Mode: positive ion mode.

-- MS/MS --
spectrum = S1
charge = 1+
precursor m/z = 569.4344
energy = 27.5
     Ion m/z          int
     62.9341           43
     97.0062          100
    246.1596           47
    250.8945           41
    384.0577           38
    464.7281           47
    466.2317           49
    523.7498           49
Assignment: The ion is C35H62KO3+. Another ion of the same compound would help confirm this. Some main peaks are unassigned, so the spectrum may be mixed. Eluted at 15.9 min.

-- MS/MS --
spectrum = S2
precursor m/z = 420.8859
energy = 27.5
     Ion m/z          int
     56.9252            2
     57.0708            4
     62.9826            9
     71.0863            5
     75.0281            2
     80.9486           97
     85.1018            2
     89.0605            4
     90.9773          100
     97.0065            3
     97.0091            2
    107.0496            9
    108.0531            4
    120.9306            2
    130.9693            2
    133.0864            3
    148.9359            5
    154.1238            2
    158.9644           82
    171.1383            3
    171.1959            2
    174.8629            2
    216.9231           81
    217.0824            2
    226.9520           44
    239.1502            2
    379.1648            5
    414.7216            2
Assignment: Likely inorganic or metal-containing ion. Confidence 0.80. Eluted at 15.9 min.

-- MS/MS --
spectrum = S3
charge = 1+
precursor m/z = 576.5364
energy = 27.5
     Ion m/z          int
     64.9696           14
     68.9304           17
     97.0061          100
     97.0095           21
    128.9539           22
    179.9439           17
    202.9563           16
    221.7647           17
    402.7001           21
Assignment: Likely inorganic or metal-containing ion. Confidence 0.65. Eluted at 15.9 min.

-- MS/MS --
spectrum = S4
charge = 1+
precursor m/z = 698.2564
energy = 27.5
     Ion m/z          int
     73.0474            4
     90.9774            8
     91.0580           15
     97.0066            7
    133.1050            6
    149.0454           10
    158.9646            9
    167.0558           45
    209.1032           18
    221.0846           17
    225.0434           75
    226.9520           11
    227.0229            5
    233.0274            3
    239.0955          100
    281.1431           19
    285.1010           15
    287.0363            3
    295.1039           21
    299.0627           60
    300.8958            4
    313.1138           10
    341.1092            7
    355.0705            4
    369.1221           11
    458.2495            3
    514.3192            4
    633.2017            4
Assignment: Likely siloxane background ion. Confidence 0.95. Eluted at 15.9 min.

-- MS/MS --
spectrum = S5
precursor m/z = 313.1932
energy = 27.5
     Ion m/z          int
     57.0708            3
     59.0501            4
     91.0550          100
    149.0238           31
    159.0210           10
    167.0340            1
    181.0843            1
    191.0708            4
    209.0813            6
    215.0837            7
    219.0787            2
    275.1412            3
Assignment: By mass alone: 91.0550 C7H7+. Formula candidates: C17H30O3P+ 0.36. The spectrum may be mixed. Eluted at 15.9 min.

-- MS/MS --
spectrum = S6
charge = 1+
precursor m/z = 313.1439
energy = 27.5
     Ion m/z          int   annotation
     57.0708            3
     59.0500            3
     66.0308            3
     91.0549          100      C7H7+
     97.0067            1
    149.0237           32    C8H5O3+
    159.0209            9
    167.0344            1
    181.0840            2
    191.0708            4
    209.0813            6  C11H13O4+
    215.0836            7
    219.0782            2
    275.1411            4
Assignment: [M+H]+ of C19H20O4; probably Benzyl butyl phthalate, CCCCOC(=O)c1ccccc1C(=O)OCc1ccccc1 or a near isomer. Confidence 0.83. Eluted at 15.9 min.
Chance of each structure for C19H20O4 [M+H]+: 0.83 Benzyl butyl phthalate, CCCCOC(=O)c1ccccc1C(=O)OCc1ccccc1; 0.17 something else

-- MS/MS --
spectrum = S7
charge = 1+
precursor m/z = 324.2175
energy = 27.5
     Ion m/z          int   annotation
     57.0708           29      C4H9+
     59.0500           15     C3H7O+
     69.0707           10      C5H9+
     81.0956           10
     87.0449           10    C4H7O2+
     88.0024            9
     89.0604           29
     91.9300            8
     94.0455            8
     97.0070           45
     97.0653            9     C6H9O+
    101.0603           21    C5H9O2+
    101.0968           23    C6H13O+
    115.0759            9   C6H11O2+
    118.9417            7
    120.0038           14
    132.9875            8
    144.0921            8
    145.1229           12   C8H17O2+
    149.0236          100    C8H5O3+
    181.1946            9    C13H25+
    191.0708           11
    209.0811           21  C11H13O4+
    232.2704            8
    268.2720            9
Assignment: Ion C18H30NO4+, likely [M+NH4]+ of C18H26O4; structure open. Confidence 0.71. Eluted at 15.9 min.
Chance of each structure for C18H26O4 [M+NH4]+: 0.16 2-O-heptyl 1-O-propyl benzene-1,2-dicarboxylate, CCCCCCCOC(=O)c1ccccc1C(=O)OCCC; 0.06 CCCOC(=O)c1ccccc1C(=O)OC(C(C)C)C(C)C; 0.05 4-O-heptyl 1-O-propyl benzene-1,4-dicarboxylate, CCCCCCCOC(=O)c1ccc(C(=O)OCCC)cc1; 0.03 3-O-heptyl 1-O-propyl benzene-1,3-dicarboxylate, CCCCCCCOC(=O)c1cccc(C(=O)OCCC)c1; 0.70 something else

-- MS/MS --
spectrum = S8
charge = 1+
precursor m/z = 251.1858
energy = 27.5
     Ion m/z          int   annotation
     57.0344            6     C3H5O+
     57.0707            4      C4H9+
     59.0501           84     C3H7O+
     61.0657            3
     75.0448            2
     77.0605            4
     83.0862            4     C6H11+
     89.0604           11    C4H9O2+
     95.0497            6     C6H7O+
     97.0059            3
     98.9848          100
     99.0811            3
    101.0967           31    C6H13O+
    116.9952            3
    117.0915           19   C6H13O2+
    119.1073            3
    133.0862            3
    137.0965            4    C9H13O+
    149.0237            9
    153.0702           11
    159.0421           31
    174.9924            5
    175.0158            3
    191.1050            4
    195.1149            3
    233.0369            8
    233.1540            3
    233.1904            3
Assignment: Ion C12H27O5+, likely [M+H]+ of C12H26O5; structure open. Confidence 0.98. The spectrum may be mixed. Eluted at 15.9 min.
Chance of each structure for C12H26O5 [M+H]+: 0.31 Tetrapropylene glycol, CC(O)COC(C)COC(C)COC(C)CO; 0.06 1-[2-[2-(2-hydroxypropoxy)propoxy]propoxy]propan-2-ol, CC(O)COCC(C)OCC(C)OCC(C)O; 0.05 3-[3-[3-(3-hydroxypropoxy)propoxy]propoxy]propan-1-ol, OCCCOCCCOCCCOCCCO; 0.03 CC(O)COC(C)COCC(C)OCC(C)O; 0.55 something else

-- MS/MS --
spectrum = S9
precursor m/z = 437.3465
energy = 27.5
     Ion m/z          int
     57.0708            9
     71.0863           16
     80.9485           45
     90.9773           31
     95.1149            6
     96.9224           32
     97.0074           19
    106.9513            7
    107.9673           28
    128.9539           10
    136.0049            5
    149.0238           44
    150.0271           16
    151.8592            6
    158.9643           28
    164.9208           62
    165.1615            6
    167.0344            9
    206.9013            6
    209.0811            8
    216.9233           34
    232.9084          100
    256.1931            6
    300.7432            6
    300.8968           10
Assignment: The ion is C26H46NO4+. The selected precursor is its M+1 isotope peak. Eluted at 15.9 min.

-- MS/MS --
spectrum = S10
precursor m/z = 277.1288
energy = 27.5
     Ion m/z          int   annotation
     57.0708            2
     62.9826            1
     71.0864            2
     80.9485            6
     82.9457            7
     83.9727            1
     89.0603            2
     90.9773            3
     95.0859            1
     97.0061            2
     97.0088            2
    105.0188            2
    129.0187            5    C5H5O4+
    133.0499            9    C5H9O4+
    140.1683            1
    140.9597            1
    149.0235            3
    157.0137            1
    157.0499          100    C7H9O4+
    158.1564            1
    171.1382            2
    185.0444            2
    203.0919            3
    217.1076           10  C10H17O5+
    277.1270            1 C12H21O7+ (precursor)
Assignment: Likely Triethyl citrate, CCOC(=O)CC(O)(CC(=O)OCC)C(=O)OCC (C12H20O7, [M+H]+). Confidence 0.88. Eluted at 15.9 min.
Chance of each structure for C12H20O7 [M+H]+: 0.88 Triethyl citrate, CCOC(=O)CC(O)(CC(=O)OCC)C(=O)OCC; 0.12 something else

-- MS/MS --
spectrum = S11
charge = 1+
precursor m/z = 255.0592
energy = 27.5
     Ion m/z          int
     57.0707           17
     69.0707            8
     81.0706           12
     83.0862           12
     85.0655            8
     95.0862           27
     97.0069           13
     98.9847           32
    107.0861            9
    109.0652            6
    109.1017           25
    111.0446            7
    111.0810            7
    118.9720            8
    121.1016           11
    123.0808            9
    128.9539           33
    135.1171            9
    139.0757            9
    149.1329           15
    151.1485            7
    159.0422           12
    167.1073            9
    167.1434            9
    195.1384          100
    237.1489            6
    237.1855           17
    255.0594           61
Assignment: Unknown. The spectrum may be mixed. Eluted at 15.9 min.

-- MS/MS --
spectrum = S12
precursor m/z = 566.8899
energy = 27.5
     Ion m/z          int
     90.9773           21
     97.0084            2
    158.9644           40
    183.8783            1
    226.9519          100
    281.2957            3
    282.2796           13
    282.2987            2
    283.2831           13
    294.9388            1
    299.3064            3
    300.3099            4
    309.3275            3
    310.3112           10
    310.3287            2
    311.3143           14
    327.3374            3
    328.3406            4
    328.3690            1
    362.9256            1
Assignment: Reads as salt cluster ion (C8O8F12Na5+). Confidence 0.82. Eluted at 16.0 min.

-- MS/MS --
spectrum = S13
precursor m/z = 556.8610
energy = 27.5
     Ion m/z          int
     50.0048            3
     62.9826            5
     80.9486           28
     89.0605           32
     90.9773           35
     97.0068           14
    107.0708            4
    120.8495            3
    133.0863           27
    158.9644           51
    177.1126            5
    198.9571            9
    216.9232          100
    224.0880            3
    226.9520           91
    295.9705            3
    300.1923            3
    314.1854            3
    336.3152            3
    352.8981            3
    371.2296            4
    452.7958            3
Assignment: Likely inorganic or metal-containing ion. Confidence 0.80. Eluted at 16.0 min.

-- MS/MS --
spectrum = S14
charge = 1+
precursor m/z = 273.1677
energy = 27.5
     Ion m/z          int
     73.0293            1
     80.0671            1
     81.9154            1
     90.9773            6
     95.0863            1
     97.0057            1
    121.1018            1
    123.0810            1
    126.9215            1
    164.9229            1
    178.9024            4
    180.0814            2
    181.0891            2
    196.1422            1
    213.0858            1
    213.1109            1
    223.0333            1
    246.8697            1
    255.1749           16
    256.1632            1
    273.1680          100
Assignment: The ion is C12H26NaO5+. Another ion of the same compound would help confirm this. Eluted at 16.0 min.

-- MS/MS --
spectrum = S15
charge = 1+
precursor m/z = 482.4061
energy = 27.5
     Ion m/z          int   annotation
     52.9267            3
     65.9317           16
     65.9336           27
     71.0863            7     C5H11+
     82.9456            5
     87.0447            5    C4H7O2+
     89.0604          100
     90.9774            5
     97.0082           12
    107.0708            7   C4H11O3+
    133.0863           93
    135.9546            3
    149.1178           15   C7H17O3+
    149.9622            3
    151.0964            3
    177.1124           32
    195.1235            8   C8H19O5+
    239.1499            6  C10H23O6+
    241.7953            4
    283.1756           31  C12H27O7+
    364.3480            4
    372.9106            4
    410.0779            4
Assignment: Ion C25H56NO7+, likely [M+NH4]+ of C25H52O7; structure open. Confidence 0.88. Eluted at 16.0 min.
Chance of each structure for C25H52O7 [M+NH4]+: 0.27 CCCCCCCCCCCCCOCCOCCOCCOCCOCCOCCO; 0.08 CCCCCCCCCCCC(C)OCCOCCOCCOCCOCCOCCO (in silico); 0.65 something else

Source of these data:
Species: Homo sapiens
Mass spectrometer: Thermo Q Exactive Orbitrap
Sample: extract: ACN phase; strain: TERT-hWA; time: day 19; material: Adipocyte spheroids; method: ACN phase; reversed phase C18; positive mode; treatment: adipogenic differentiation cocktail
Title: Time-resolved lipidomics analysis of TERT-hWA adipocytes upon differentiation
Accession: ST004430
